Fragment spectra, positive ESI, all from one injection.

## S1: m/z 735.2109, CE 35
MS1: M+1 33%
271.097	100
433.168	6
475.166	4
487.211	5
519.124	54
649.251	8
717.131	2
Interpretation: Tentative formulas, best first: C42H34F3N2O5S+ (95% of fragment height); C45H33F2N2O4S+ (95% of fragment height). Eluted at 58.1 min.

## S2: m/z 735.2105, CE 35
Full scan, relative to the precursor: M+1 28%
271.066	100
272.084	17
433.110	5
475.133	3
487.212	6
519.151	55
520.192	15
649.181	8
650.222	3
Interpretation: Tentative formulas, best first: C30H43N2O15S2+ (95% of fragment height). Eluted at 58.2 min.

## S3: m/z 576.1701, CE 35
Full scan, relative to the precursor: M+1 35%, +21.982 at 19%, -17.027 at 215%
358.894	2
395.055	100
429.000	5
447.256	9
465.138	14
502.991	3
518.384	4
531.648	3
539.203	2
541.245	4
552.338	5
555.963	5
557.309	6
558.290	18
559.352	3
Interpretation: Unknown. Eluted at 57.4 min.

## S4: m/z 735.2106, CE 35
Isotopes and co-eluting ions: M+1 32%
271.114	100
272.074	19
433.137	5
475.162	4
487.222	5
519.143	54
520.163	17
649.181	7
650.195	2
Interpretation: Tentative formulas, best first: C30H43N2O15S2+ (92% of fragment height). Eluted at 58.1 min.

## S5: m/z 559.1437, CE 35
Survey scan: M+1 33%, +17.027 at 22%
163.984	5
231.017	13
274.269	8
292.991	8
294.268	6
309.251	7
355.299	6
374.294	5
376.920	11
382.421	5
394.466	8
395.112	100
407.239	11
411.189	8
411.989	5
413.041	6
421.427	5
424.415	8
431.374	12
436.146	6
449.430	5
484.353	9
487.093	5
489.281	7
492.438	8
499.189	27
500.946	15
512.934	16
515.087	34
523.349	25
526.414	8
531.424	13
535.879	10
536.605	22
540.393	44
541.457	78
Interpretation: Tentative composition C27H27O13+. Much of the strong signal is not assigned to this ion. Eluted at 58.1 min.

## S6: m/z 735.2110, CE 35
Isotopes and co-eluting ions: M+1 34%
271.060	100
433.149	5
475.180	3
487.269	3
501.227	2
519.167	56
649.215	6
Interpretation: Tentative formulas, best first: C32H40NaO18+ (92% of fragment height); C34H39O18+ (88% of fragment height). Top candidate: [M+Na]+ of C32H40O18. Under C32H40NaO18+: peaks explained: 649.215 C31H37O15+, 271.060 C15H11O5+. Eluted at 58.0 min.

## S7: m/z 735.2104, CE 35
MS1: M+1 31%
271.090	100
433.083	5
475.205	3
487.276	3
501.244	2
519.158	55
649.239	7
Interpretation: Tentative formulas, best first: C30H43N2O15S2+ (92% of fragment height). Eluted at 58.2 min.

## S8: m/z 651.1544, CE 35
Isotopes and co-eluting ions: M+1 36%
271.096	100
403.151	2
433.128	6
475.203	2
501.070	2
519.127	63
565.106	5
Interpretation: Tentative formulas, best first: C22H36O20P+ (89% of fragment height); C23H32N4O16P+ (92% of fragment height). Eluted at 57.9 min.

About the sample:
Listed for the study as a whole: Petroselinum crispum, blank sample
Acquired on: LTQ-FT (Thermo Fisher Scientific)
Sample metadata: tissue: shoot; cultivar: Paramount; treatment: cultivation shelf grown; organism: Petroselinum crispum
Title: LC-MS analysis of parsley
